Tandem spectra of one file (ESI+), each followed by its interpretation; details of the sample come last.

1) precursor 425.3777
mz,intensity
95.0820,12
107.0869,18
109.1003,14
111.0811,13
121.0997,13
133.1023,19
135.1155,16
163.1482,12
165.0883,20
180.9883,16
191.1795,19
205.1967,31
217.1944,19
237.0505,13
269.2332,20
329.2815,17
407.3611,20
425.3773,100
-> Composition C30H49O+; not identified further. It comes off at 554 s.

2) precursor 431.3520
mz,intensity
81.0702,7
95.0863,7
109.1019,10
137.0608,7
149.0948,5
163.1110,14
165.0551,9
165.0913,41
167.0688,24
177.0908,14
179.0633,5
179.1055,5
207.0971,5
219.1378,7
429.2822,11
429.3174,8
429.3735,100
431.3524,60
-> Best ion formula, uncertain: C28H47O3+. This scan alone may not settle the call. It comes off at 555 s.

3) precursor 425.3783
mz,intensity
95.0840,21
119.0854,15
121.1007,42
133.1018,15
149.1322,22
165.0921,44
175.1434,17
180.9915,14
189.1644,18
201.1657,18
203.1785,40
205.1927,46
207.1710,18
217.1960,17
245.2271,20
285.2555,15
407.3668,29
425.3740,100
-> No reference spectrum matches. No formula scored well. Neutral losses: H2O to 407.3668. Low-mass fragments fit 149.1322 C11H17+, 121.1007 C9H13+, 119.0854 C9H11+. It comes off at 555 s.

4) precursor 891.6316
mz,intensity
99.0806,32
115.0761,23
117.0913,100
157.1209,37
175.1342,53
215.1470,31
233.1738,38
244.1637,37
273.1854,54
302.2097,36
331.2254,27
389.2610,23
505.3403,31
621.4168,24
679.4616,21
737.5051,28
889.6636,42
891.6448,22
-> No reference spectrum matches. No formula scored well. Low-mass fragments fit 117.0913 C6H13O2+, 99.0806 C6H11O+. It comes off at 555 s.

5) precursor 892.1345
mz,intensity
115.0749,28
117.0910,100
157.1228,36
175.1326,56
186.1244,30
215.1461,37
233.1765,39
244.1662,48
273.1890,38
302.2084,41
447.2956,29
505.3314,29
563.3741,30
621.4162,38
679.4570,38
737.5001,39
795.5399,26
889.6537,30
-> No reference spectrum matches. No formula scored well. Low-mass fragments fit 117.0910 C6H13O2+, 115.0749 C6H11O2+. It comes off at 557 s.

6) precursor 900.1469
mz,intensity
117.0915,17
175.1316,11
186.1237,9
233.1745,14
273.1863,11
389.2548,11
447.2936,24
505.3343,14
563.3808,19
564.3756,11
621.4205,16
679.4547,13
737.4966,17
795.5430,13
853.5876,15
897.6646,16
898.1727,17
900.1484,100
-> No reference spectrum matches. No formula scored well. It comes off at 557 s.

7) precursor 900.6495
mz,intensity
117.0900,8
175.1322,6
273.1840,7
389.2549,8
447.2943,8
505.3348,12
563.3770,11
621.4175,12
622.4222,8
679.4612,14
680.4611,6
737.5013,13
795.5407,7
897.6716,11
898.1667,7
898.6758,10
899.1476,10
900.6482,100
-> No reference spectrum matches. No formula scored well. It comes off at 558 s.

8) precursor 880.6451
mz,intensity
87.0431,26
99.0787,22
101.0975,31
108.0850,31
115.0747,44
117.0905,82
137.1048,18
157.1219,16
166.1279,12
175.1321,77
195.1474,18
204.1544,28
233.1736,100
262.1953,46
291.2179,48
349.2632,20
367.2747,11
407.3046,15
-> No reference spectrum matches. No formula scored well. Low-mass fragments fit 157.1219 C9H17O2+, 117.0905 C6H13O2+, 115.0747 C6H11O2+. It comes off at 558 s.

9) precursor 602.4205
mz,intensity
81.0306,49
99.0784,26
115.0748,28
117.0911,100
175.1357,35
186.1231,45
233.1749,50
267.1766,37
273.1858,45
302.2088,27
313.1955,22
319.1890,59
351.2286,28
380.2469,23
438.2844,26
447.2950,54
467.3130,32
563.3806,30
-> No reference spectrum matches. No formula scored well. Low-mass fragments fit 117.0911 C6H13O2+, 115.0748 C6H11O2+. It comes off at 558 s.

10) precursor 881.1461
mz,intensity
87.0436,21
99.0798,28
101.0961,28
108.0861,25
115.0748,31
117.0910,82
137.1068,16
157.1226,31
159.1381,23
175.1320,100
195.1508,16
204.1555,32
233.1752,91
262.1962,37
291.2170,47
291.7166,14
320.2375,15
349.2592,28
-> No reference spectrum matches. No formula scored well. Low-mass fragments fit 159.1381 C9H19O2+, 157.1226 C9H17O2+, 137.1068 C8H13N2+, 117.0910 C6H13O2+, 115.0748 C6H11O2+, 101.0961 C6H13O+, 87.0436 C4H7O2+. It comes off at 559 s.

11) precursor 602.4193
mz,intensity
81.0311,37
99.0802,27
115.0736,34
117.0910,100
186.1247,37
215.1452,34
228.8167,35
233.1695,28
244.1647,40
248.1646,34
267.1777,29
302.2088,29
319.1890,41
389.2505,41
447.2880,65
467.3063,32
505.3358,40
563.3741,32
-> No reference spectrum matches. No formula scored well. Low-mass fragments fit 117.0910 C6H13O2+, 99.0802 C6H11O+. It comes off at 559 s.

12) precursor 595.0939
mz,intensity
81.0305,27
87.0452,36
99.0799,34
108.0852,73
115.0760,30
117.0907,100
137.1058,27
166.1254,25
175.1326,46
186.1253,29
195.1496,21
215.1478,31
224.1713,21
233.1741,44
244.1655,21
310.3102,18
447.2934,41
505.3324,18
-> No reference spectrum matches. No formula scored well. Low-mass fragments fit 117.0907 C6H13O2+, 99.0799 C6H11O+. It comes off at 560 s.

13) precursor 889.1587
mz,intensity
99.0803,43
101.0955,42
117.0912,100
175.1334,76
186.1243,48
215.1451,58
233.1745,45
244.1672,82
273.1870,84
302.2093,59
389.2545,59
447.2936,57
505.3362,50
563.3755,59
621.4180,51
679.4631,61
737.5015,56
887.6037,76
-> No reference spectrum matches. No formula scored well. Low-mass fragments fit 117.0912 C6H13O2+, 101.0955 C6H13O+, 99.0803 C6H11O+. It comes off at 562 s.

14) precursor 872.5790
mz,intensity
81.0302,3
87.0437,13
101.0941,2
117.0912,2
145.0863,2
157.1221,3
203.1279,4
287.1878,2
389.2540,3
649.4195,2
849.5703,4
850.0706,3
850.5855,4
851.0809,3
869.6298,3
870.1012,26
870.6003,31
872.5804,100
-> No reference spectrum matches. No formula scored well. Low-mass fragments fit 157.1221 C9H17O2+, 117.0912 C6H13O2+, 87.0437 C4H7O2+. It comes off at 562 s.

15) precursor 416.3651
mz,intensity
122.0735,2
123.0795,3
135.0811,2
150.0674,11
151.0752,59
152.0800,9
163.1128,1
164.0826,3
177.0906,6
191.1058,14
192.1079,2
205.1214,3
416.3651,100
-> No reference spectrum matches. Formula candidates: C24H51NO2P+ (66% of fragment height). Low-mass fragments fit 151.0752 C9H11O2+. It comes off at 562 s.

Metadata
Species: Homo sapiens
Mass spectrometer: maXis
This injection: material: feces
Study: Danone fermentation study
Repository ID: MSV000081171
